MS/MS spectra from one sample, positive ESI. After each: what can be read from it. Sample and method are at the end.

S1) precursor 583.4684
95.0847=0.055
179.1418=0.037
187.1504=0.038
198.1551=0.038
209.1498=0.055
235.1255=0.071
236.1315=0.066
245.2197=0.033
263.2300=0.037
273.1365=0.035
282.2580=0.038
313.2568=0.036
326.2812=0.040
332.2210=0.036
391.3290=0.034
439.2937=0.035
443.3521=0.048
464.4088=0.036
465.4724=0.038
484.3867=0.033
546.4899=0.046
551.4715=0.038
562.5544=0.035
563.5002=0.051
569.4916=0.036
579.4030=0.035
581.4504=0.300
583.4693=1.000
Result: Composition C36H64NaO4+; not identified further. This ion alone may not settle the call. Retention 12.6 min.

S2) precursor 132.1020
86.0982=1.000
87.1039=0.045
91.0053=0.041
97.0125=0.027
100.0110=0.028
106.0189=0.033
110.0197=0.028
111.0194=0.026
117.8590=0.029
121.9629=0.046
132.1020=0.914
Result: Composition C6H14NO2+; not identified further. This scan alone may not settle the call. Retention 12.6 min.

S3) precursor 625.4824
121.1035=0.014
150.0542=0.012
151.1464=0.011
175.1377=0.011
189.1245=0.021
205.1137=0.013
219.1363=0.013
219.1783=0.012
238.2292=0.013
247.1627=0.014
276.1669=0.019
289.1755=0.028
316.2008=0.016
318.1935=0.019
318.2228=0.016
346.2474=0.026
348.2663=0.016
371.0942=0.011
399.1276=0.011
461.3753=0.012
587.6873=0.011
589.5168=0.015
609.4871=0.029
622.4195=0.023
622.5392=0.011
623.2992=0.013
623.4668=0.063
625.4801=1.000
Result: Tentative composition C40H65O5+. This scan alone may not settle the call. Retention 12.6 min.

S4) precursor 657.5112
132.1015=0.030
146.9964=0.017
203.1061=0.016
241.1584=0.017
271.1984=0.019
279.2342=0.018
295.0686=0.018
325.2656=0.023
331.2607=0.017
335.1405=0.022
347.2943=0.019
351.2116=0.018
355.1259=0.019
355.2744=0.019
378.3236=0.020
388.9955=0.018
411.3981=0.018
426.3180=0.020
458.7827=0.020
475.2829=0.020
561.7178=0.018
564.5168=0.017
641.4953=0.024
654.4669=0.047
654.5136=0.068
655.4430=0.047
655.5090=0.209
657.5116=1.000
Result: Tentative composition C39H70NaO6+. This scan alone may not settle the call. Retention 12.6 min.

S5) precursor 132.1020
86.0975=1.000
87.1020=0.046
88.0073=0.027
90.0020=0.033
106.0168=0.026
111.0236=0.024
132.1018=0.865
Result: [M+H]+ of C6H13NO2; a weak lead is Leucine, CC(C)CC(N)C(=O)O or something close to it. Likely class: Carboxylic acids and derivatives. This scan alone may not settle the call. (p = 0.56). Retention 12.6 min.
Candidates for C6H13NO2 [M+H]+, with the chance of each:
  Leucine, CC(C)CC(N)C(=O)O (56%)
  Isoleucine, CCC(C)C(N)C(=O)O (8%)
  something else (36%)
Peak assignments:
  132.1018: C6H14NO2+ precursor
  86.0975: C5H12N+ (CH2O2 lost)

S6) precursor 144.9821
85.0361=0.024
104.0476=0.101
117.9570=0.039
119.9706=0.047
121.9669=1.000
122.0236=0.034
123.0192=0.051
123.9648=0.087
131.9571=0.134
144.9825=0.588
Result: Likely inorganic or metal-containing ion. (p = 0.80). Retention 12.7 min.

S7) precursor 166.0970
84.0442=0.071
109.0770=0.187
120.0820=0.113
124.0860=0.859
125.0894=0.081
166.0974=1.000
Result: Tentative composition C8H12N3O+. (p = 0.68). Retention 12.7 min.
Peak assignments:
  166.0974: C8H12N3O+ precursor
  124.0860: C6H10N3+ (C2H2O lost)
  109.0770: C6H9N2+ (C2H3NO lost)
  84.0442: C4H6NO+ (C4H6N2 lost)

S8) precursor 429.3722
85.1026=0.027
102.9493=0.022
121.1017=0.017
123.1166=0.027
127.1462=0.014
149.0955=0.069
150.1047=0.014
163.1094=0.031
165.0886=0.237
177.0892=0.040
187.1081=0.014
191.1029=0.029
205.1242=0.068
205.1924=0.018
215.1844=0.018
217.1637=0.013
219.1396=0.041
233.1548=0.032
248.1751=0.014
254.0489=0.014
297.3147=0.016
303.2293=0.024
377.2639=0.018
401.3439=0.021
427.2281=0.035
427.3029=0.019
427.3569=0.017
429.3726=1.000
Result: Composition C29H49O2+; not identified further. Retention 12.7 min.

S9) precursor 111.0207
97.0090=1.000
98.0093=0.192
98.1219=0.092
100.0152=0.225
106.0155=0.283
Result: Tentative composition C2H8O3P+. This scan alone may not settle the call. Much of the strong signal is not assigned to this ion. Retention 12.7 min.

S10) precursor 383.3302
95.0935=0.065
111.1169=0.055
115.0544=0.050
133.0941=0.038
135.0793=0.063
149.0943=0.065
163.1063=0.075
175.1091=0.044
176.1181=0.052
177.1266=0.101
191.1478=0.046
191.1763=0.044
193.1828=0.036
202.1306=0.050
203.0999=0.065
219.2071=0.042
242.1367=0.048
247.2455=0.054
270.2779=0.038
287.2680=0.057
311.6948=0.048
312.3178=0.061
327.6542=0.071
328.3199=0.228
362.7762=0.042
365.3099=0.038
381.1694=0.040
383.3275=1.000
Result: Tentative composition C27H43O+. This scan alone may not settle the call. Retention 12.7 min.

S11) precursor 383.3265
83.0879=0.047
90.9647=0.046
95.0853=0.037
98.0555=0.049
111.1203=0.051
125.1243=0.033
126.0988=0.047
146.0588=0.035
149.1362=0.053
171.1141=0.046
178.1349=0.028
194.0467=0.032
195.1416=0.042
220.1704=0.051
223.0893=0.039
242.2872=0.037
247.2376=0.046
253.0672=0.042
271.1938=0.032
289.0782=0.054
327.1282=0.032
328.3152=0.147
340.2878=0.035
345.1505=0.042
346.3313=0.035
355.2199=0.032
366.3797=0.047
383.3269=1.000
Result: Tentative composition C27H43O+. This scan alone may not settle the call. Retention 12.7 min.

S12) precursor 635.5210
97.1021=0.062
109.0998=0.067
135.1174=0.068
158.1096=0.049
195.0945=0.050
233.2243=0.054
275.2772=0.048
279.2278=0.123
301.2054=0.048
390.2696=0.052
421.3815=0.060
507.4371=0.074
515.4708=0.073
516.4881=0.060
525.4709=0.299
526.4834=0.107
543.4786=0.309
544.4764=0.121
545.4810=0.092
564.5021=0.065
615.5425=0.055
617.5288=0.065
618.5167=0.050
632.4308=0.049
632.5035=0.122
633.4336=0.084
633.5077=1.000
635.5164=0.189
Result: Tentative composition C39H71O6+. This scan alone may not settle the call. Retention 12.7 min.

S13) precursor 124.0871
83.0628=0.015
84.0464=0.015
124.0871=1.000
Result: Composition C6H10N3+; not identified further. This scan alone may not settle the call. Retention 12.7 min.

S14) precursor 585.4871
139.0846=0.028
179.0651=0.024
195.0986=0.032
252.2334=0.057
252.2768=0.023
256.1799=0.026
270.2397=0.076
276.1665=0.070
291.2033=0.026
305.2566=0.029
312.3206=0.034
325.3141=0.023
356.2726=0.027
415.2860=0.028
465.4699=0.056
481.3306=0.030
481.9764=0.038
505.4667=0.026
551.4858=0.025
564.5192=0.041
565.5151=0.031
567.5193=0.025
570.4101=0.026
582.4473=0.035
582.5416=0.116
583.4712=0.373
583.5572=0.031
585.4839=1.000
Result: Tentative composition C38H65O4+. This scan alone may not settle the call. Retention 12.8 min.

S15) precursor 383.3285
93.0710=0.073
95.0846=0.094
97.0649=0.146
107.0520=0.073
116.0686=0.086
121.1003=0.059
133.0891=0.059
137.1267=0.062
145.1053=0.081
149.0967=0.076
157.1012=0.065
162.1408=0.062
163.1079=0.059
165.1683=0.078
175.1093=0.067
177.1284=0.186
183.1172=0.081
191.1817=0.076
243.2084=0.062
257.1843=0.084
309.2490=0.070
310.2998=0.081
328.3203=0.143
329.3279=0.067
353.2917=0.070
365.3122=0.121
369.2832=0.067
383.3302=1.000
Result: Tentative composition C27H43O+. This scan alone may not settle the call. Retention 12.8 min.

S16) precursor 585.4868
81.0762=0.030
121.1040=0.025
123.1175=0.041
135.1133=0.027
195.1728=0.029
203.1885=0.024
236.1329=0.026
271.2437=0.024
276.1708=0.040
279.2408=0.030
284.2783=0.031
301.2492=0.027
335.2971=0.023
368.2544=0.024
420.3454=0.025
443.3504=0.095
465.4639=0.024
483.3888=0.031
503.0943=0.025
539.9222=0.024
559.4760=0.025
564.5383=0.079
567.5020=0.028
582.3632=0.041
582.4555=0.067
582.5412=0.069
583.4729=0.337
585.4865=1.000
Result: Tentative composition C38H65O4+. This scan alone may not settle the call. Retention 12.8 min.

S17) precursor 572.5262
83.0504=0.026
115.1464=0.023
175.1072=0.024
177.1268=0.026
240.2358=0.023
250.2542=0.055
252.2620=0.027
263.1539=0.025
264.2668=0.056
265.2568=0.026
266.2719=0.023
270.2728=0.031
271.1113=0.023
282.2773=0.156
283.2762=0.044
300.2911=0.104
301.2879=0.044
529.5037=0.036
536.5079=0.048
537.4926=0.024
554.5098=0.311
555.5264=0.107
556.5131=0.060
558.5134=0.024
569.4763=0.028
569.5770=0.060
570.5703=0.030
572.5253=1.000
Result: Tentatively the lipid Cer 34:0;O4 (C34H69NO5, [M+H]+). (p = 0.51). Retention 12.8 min.
Peak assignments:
  572.5253: C34H70NO5+ precursor
  558.5134: C33H68NO5+ (CH2 lost)
  554.5098: C34H68NO4+ (H2O lost)
  536.5079: C34H66NO3+ (2 H2O lost)
  301.2879: C22H37+
  300.2911: C18H38NO2+
  282.2773: C18H36NO+
  264.2668: C18H34N+
  250.2542: C17H32N+
  177.1268: C12H17O+
  115.1464: C8H19+
  83.0504: C5H7O+

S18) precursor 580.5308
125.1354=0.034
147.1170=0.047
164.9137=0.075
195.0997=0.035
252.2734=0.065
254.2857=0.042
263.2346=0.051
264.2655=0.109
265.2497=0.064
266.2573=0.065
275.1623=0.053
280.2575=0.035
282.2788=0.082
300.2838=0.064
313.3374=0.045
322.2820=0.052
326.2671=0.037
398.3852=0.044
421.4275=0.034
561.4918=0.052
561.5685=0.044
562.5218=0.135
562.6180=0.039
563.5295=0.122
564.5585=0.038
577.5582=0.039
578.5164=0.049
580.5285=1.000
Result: Ion C36H70NO4+, likely [M+H]+ of C36H69NO4; structure open. Retention 12.8 min.

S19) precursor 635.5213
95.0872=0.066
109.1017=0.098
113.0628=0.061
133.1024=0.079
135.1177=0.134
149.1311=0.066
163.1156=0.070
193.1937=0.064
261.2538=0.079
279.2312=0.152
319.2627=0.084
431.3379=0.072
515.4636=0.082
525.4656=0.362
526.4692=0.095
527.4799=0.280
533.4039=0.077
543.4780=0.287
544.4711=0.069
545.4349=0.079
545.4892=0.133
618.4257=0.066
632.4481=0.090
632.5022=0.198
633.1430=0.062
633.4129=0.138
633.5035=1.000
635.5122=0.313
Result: Tentative composition C39H71O6+. This scan alone may not settle the call. (p = 0.81). Retention 12.8 min.
Peak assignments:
  545.4892: C36H65O3+ (C3H6O3 lost)
  543.4780: C36H63O3+ (C3H8O3 lost)
  527.4799: C36H63O2+ (C3H8O4 lost)
  525.4656: C36H61O2+ (C3H10O4 lost)
  431.3379: C24H47O6+
  319.2627: C21H35O2+
  279.2312: C18H31O2+
  193.1937: C14H25+
  149.1311: C11H17+
  135.1177: C10H15+
  133.1024: C10H13+
  109.1017: C8H13+

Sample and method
Organism: Mus musculus
Acquired on: maXis
Study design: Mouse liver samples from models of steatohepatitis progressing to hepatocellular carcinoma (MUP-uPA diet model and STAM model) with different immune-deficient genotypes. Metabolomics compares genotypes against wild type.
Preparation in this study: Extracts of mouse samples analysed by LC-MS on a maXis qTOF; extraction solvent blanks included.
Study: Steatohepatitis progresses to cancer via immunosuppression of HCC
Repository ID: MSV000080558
